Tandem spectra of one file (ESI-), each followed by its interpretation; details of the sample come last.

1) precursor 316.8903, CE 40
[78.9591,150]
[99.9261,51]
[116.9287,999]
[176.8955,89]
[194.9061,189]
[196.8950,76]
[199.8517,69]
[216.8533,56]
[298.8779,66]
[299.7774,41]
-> Reads as inorganic or metal-containing ion. Estimated probability 0.80. Observed at 10.0 min.

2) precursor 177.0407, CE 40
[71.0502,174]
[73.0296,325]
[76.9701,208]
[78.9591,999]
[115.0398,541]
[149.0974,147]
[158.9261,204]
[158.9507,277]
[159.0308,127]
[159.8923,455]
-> Tentative composition C6H9O6-. Observed at 10.0 min.

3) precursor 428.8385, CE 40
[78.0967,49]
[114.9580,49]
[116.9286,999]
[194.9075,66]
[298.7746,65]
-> Reads as inorganic or metal-containing ion. Estimated probability 0.65. Observed at 10.0 min.

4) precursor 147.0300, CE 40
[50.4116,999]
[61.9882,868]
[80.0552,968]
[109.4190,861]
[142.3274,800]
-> Composition C5H7O5-; not identified further. A better scan would help confirm this. Some main peaks are unassigned, so the spectrum may be mixed. Observed at 10.0 min.

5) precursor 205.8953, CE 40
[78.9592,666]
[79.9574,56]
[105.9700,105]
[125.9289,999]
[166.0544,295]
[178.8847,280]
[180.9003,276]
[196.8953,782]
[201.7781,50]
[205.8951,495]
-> Reads as inorganic or metal-containing ion. Estimated probability 0.80. Observed at 10.0 min.

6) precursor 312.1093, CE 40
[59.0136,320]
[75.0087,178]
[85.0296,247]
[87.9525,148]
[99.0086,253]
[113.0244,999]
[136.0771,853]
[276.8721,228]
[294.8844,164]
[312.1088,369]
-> [M-H]- of C14H19NO7; a weak lead is CN(C)c1ccc(OC2OC(C(=O)O)C(O)C(O)C2O)cc1 or something close to it. Likely class: Organooxygen compounds. Estimated probability 0.50. Observed at 10.0 min.
Annotated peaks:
59.0136: C2H3O2-
75.0087: C2H3O3-
85.0296: C4H5O2-
99.0086: C4H3O3-
113.0244: C5H5O3-
136.0771: C8H10NO-
312.1088: C14H18NO7- (precursor)

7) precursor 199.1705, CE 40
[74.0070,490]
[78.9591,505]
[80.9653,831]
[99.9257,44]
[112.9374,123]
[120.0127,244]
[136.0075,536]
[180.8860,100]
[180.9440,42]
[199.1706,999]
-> Tentative composition C12H23O2-. Some main peaks are unassigned, so the spectrum may be mixed. The spectrum may be mixed. Observed at 10.1 min.

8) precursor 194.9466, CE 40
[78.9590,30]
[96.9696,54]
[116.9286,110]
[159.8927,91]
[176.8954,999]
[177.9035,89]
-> Reads as inorganic or metal-containing ion. Estimated probability 0.80. The spectrum may be mixed. Observed at 10.1 min.

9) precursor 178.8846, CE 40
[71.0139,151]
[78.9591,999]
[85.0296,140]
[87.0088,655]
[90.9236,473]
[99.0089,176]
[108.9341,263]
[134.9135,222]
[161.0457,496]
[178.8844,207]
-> No formula scored well. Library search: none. The spectrum may be mixed. Observed at 10.1 min.

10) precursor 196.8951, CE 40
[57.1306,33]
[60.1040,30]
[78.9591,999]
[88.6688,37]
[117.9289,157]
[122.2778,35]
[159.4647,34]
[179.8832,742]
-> Reads as inorganic or metal-containing ion. Estimated probability 0.80. Observed at 10.1 min.

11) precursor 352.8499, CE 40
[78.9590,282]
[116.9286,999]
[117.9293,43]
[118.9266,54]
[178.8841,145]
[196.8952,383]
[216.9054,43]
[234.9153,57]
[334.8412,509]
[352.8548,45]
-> Reads as inorganic or metal-containing ion. Estimated probability 0.80. Observed at 10.1 min.

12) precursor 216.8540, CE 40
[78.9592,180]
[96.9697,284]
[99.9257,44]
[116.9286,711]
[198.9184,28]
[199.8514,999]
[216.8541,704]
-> Reads as inorganic or metal-containing ion. Estimated probability 0.80. Observed at 10.1 min.

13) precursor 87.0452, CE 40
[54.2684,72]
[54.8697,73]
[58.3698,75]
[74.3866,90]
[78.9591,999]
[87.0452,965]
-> Tentative composition C4H7O2-. Another ion of the same compound would help confirm this. Observed at 10.1 min.

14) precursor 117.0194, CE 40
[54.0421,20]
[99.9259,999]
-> Tentative composition C4H5O4-. A better scan would help confirm this. The spectrum may be mixed. Observed at 10.1 min.

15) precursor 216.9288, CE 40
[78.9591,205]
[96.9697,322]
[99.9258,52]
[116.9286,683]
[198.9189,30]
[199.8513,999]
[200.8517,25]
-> Reads as inorganic or metal-containing ion. Estimated probability 0.80. The spectrum may be mixed. Observed at 10.1 min.

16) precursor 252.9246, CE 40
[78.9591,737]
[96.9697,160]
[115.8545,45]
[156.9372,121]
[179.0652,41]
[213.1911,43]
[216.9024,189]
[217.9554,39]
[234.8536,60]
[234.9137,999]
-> Reads as inorganic or metal-containing ion. Estimated probability 0.80. Observed at 10.1 min.

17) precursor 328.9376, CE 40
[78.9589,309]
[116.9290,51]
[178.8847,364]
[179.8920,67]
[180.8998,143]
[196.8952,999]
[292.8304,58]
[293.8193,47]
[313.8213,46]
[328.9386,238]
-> Reads as inorganic or metal-containing ion. Estimated probability 0.80. Observed at 10.1 min.

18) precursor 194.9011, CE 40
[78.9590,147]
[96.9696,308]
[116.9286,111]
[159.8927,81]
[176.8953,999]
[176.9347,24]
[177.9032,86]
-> Reads as inorganic or metal-containing ion. Estimated probability 0.80. The spectrum may be mixed. Observed at 10.1 min.

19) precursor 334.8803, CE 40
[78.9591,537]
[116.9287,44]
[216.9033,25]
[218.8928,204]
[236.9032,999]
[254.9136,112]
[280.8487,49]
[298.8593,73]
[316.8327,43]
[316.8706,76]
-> Reads as inorganic or metal-containing ion. Estimated probability 0.80. Observed at 10.1 min.

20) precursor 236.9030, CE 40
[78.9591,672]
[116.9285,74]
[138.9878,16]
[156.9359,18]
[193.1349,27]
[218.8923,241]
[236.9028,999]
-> Reads as inorganic or metal-containing ion. Estimated probability 0.80. The spectrum may be mixed. Observed at 10.1 min.

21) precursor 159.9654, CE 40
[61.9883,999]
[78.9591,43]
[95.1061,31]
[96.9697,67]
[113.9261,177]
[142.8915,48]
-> Probably not a sample metabolite as such: salt cluster ion, H3NO7P-. Estimated probability 0.97. Observed at 10.1 min.

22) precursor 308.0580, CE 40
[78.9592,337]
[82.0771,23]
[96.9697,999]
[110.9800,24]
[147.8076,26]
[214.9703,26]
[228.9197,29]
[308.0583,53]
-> Reads as inorganic or metal-containing ion. Estimated probability 0.65. Observed at 10.1 min.

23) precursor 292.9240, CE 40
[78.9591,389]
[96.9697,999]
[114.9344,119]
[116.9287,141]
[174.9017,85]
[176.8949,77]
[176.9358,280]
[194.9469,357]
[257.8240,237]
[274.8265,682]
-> Reads as inorganic or metal-containing ion. Estimated probability 0.80. The spectrum may be mixed. Observed at 10.1 min.

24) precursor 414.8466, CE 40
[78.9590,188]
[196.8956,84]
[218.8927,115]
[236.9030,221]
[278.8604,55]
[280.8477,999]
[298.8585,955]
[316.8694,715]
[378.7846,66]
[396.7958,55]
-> Reads as inorganic or metal-containing ion. Estimated probability 0.80. Observed at 10.1 min.

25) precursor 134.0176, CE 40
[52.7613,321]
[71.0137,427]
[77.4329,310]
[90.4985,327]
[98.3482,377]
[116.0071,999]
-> Composition C4H5O5-; not identified further. What was isolated is the M+1 isotope of that ion. Observed at 10.1 min.

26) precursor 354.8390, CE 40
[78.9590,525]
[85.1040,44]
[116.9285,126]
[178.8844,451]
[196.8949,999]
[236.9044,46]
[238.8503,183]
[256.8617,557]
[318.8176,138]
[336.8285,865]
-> Reads as inorganic or metal-containing ion. Estimated probability 0.80. Observed at 10.1 min.

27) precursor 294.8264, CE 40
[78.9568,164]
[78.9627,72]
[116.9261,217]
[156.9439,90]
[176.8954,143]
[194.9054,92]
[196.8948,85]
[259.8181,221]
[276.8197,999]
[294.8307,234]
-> Reads as inorganic or metal-containing ion. Estimated probability 0.80. The spectrum may be mixed. Observed at 10.1 min.

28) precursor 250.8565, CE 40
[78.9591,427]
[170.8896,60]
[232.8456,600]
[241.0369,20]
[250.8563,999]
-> Reads as inorganic or metal-containing ion. Estimated probability 0.80. Observed at 10.1 min.

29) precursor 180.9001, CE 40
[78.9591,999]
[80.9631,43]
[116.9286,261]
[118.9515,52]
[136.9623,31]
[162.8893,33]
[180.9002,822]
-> Reads as inorganic or metal-containing ion. Estimated probability 0.80. Observed at 10.1 min.

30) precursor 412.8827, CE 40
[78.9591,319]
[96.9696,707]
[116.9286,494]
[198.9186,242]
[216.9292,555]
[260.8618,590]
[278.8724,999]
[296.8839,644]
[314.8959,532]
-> Reads as inorganic or metal-containing ion. Estimated probability 0.80. Observed at 10.1 min.

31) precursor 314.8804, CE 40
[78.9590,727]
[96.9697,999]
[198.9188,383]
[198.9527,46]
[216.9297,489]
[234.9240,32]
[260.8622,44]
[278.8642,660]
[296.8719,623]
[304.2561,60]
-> Reads as inorganic or metal-containing ion. Estimated probability 0.80. The spectrum may be mixed. Observed at 10.1 min.

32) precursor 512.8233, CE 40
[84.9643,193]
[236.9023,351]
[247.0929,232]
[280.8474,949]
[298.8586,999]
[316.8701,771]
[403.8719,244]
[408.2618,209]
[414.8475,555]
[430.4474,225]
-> Reads as inorganic or metal-containing ion. Estimated probability 0.80. Observed at 10.1 min.

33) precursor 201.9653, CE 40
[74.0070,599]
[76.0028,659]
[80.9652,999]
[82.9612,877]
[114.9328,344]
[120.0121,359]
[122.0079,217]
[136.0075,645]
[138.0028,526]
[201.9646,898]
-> [M-H]- of C3H6FNO4S2; best candidate, uncertain: 2-amino-3-fluorosulfonylsulfanylpropanoic acid, NC(CSS(=O)(=O)F)C(=O)O. Estimated probability 0.62. Observed at 10.1 min.
Annotated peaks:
74.0070: C2H4NS-
80.9652: HO3S-
82.9612: FO2S-
114.9328: FO2S2- loss of C3H5NO2
122.0079: C3H5FNOS- loss of SO3
138.0028: C3H5FNO2S- loss of O2S
201.9646: C3H5FNO4S2- (precursor)
Structure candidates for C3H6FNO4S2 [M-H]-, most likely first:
2-amino-3-fluorosulfonylsulfanylpropanoic acid, NC(CSS(=O)(=O)F)C(=O)O, p=0.62
none of these, p=0.38

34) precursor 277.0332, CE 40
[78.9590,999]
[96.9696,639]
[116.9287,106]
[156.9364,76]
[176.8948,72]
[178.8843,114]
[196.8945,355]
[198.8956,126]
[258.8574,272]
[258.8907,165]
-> C6H14O10P-; most likely C6H15O10P as [M-H]-. No structure assigned. Estimated probability 0.87. The spectrum may be mixed. Observed at 10.1 min.
Annotated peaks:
78.9590: O3P-
96.9696: H2O4P-
Structure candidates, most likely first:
O=P(O)(O)OC(O)C(O)C(O)C(O)C(O)CO as [M-H]-, p=0.14
Xylitol 5-phosphate, O=P(O)(O)OCC(O)C(O)C(O)CO as [M+HCOO]-, p=0.06
none of these, p=0.80

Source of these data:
Instrument: Thermo Q Exactive HF-X Orbitrap
Method: negative ion data-dependent MS/MS
Run type: pooled QC
This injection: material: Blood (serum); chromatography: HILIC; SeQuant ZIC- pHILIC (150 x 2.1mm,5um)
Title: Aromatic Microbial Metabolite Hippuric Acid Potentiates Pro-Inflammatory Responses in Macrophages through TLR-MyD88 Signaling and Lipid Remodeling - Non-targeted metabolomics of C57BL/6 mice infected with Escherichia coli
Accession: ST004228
